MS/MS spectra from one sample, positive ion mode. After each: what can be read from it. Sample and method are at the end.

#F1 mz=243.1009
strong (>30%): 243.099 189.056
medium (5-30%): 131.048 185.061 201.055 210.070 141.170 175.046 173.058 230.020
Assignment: The ion is C15H15O3+. Elutes at 4.8 min.

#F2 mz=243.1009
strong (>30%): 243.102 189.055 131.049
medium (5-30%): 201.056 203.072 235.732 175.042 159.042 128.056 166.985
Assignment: The ion is C15H15O3+. Elutes at 4.8 min.

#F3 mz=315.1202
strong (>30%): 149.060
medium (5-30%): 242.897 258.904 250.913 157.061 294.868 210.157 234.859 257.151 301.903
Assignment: Tentative composition C18H19O5+. A better scan would help confirm this. Some main peaks are unassigned, so the spectrum may be mixed. Elutes at 4.8 min.

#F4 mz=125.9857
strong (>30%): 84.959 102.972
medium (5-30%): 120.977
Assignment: Reads as calcium adduct ion (CaC3H4NO2+). Elutes at 4.8 min.

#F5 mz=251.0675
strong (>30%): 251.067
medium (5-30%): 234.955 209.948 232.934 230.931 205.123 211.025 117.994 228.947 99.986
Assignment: Tentative composition C14H12NaO3+. This ion alone may not settle the call. Elutes at 4.8 min.

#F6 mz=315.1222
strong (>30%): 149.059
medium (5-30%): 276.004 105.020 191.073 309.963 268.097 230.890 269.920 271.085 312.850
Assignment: Tentative composition C18H19O5+. A better scan would help confirm this. Some main peaks are unassigned, so the spectrum may be mixed. Elutes at 4.8 min.

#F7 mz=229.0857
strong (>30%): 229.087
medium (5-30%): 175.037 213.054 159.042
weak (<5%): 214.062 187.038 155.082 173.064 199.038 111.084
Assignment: The ion is C14H13O3+. A better scan would help confirm this. Elutes at 4.8 min.

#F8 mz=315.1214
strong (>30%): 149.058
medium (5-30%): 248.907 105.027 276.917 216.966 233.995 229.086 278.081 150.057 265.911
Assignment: Tentative composition C18H19O5+. A better scan would help confirm this. Some main peaks are unassigned, so the spectrum may be mixed. Elutes at 4.9 min.

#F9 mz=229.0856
strong (>30%): 229.085 [C14H13O3+ (precursor)]
medium (5-30%): 175.039 [C10H7O3+ (loss of C4H6)] 187.037
weak (<5%): 211.075 [C14H11O2+ (loss of H2O)] 214.063 186.065 201.057 173.056 131.050 [C9H7O+ (loss of C5H6O2)] 155.083
Assignment: The ion is C14H13O3+. A better scan would help confirm this. Elutes at 4.9 min.
Candidates, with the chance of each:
  angenomalin, C=C(C)C1Cc2c(ccc3ccc(=O)oc23)O1 as [M+H]+ (0.12)
  2-prop-1-en-2-yl-2,3-dihydrofuro[2,3-g]chromen-6-one, C=C(C)C1Cc2cc3oc(=O)ccc3cc2O1 as [M+H]+ (0.05)
  Marmesin, CC(C)(O)C1Cc2cc3ccc(=O)oc3cc2O1 as [M+H-H2O]+ (0.04)
  columbianetin, CC(C)(O)C1Cc2c(ccc3ccc(=O)oc23)O1 as [M+H-H2O]+ (0.04)
  none of these (0.75)

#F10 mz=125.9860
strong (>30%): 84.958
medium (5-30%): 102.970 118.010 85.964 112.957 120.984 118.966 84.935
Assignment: Reads as calcium adduct ion (CaC3H4NO2+). Elutes at 5.0 min.

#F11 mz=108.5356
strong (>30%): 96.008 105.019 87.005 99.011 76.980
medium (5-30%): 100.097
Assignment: No annotation. Elutes at 5.0 min.

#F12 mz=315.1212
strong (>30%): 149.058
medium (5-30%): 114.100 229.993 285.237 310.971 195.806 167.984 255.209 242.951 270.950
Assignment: The ion is C18H19O5+. A better scan would help confirm this. Some main peaks are unassigned, so the spectrum may be mixed. Elutes at 5.0 min.

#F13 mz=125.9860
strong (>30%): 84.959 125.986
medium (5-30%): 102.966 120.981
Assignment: Reads as calcium adduct ion (CaC3H4NO2+). Elutes at 5.0 min.

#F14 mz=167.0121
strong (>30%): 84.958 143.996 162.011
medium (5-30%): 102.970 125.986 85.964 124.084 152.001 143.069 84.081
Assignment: Likely inorganic or metal-containing ion. Elutes at 5.1 min.

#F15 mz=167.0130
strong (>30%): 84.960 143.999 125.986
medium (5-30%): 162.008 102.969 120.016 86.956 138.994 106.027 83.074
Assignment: Likely inorganic or metal-containing ion. Elutes at 5.1 min.

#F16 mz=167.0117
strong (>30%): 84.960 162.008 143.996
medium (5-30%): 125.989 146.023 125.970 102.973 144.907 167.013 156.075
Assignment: Likely inorganic or metal-containing ion. Elutes at 5.2 min.

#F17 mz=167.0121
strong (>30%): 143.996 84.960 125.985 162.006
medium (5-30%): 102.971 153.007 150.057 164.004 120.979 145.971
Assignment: Likely inorganic or metal-containing ion. Elutes at 5.2 min.

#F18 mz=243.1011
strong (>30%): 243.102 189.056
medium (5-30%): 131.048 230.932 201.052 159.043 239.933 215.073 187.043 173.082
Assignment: The ion is C15H15O3+. Elutes at 5.3 min.

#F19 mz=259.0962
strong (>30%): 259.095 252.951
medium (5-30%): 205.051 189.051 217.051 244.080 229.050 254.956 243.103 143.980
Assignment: Tentative composition C15H15O4+. Elutes at 5.3 min.

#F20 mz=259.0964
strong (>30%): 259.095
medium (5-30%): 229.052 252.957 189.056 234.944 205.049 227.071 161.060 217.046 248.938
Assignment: Tentative composition C15H15O4+. Elutes at 5.3 min.

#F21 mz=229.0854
strong (>30%): 229.085 [C14H13O3+ (precursor)]
medium (5-30%): 175.038 [C10H7O3+ (loss of C4H6)] 187.038 [C11H7O3+ (loss of C3H6)] 147.044 [C9H7O2+ (loss of C5H6O)]
weak (<5%): 159.041 213.055 [C13H9O3+ (loss of CH4)] 183.081 [C13H11O+ (loss of CH2O2)] 176.040 200.051 107.092
Assignment: C14H13O3+; most likely C14H12O3 as [M+H]+. No structure assigned. Class: Coumarins and derivatives. A better scan would help confirm this. Elutes at 5.4 min.
Candidates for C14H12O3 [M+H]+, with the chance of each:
  Seselin, CC1(C)C=Cc2c(ccc3ccc(=O)oc23)O1 (0.08)
  angenomalin, C=C(C)C1Cc2c(ccc3ccc(=O)oc23)O1 (0.07)
  none of these (0.85)

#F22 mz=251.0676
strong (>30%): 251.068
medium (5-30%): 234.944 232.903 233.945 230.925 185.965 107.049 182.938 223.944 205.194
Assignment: Tentative composition C14H12NaO3+. A better scan would help confirm this. Elutes at 5.4 min.

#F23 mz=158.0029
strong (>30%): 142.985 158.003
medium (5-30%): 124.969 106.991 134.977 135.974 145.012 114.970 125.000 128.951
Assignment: Likely inorganic or metal-containing ion. A better scan would help confirm this. Elutes at 5.4 min.

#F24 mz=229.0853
strong (>30%): 229.086 [C14H13O3+ (precursor)]
medium (5-30%): 175.038 [C10H7O3+ (loss of C4H6)] 187.037 [C11H7O3+ (loss of C3H6)] 214.060
weak (<5%): 159.049 187.074 [C12H11O2+ (loss of C2H2O)] 147.044 [C9H7O2+ (loss of C5H6O)] 173.058 [C11H9O2+ (loss of C3H4O)] 183.083 213.049
Assignment: C14H13O3+; most likely C14H12O3 as [M+H]+. No structure assigned. Elutes at 5.6 min.

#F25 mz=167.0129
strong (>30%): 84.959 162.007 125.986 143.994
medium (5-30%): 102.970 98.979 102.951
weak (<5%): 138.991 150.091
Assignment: Likely inorganic or metal-containing ion. Elutes at 5.7 min.

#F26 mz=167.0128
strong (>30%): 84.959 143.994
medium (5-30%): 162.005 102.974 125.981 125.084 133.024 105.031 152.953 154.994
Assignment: Likely inorganic or metal-containing ion. Elutes at 5.7 min.

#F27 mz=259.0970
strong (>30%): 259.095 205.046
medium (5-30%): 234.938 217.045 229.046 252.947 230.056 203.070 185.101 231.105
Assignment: Tentative composition C15H15O4+. Elutes at 5.8 min.

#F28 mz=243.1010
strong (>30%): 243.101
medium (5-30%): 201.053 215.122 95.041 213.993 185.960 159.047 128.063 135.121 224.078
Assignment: Tentative composition C15H15O3+. Elutes at 5.8 min.

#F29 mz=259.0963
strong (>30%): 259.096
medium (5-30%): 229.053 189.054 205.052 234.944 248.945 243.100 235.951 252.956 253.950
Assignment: Tentative composition C15H15O4+. Elutes at 5.8 min.

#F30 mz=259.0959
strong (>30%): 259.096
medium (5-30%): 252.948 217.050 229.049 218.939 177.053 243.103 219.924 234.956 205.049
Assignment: C15H15O4+; most likely C15H14O4 as [M+H]+. No structure assigned. Elutes at 5.9 min.

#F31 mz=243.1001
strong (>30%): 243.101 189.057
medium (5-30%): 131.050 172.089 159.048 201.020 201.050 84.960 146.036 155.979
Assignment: Tentative composition C15H15O3+. Elutes at 5.9 min.

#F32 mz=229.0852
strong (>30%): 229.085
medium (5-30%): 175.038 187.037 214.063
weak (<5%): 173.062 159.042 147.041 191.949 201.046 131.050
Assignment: C14H13O3+; most likely C14H12O3 as [M+H]+. No structure assigned. Elutes at 5.9 min.

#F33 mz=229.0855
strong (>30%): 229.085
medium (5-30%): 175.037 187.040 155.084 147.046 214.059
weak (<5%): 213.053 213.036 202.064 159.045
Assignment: The ion is C14H13O3+. Elutes at 5.9 min.

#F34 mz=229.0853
strong (>30%): 229.087 [C14H13O3+ (precursor)]
medium (5-30%): 175.039 [C10H7O3+ (loss of C4H6)] 159.042 187.037 [C11H7O3+ (loss of C3H6)]
weak (<5%): 147.041 201.089 [C13H13O2+ (loss of CO)] 189.059 211.081 185.062 201.054 [C12H9O3+ (loss of C2H4)]
Assignment: C14H13O3+; most likely C14H12O3 as [M+H]+. No structure assigned. Class: Coumarins and derivatives. A better scan would help confirm this. Elutes at 6.0 min.
Candidates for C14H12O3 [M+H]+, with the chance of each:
  Seselin, CC1(C)C=Cc2c(ccc3ccc(=O)oc23)O1 (0.08)
  angenomalin, C=C(C)C1Cc2c(ccc3ccc(=O)oc23)O1 (0.07)
  none of these (0.85)

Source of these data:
MS platform: maXis 4G
Run type: blank
Project: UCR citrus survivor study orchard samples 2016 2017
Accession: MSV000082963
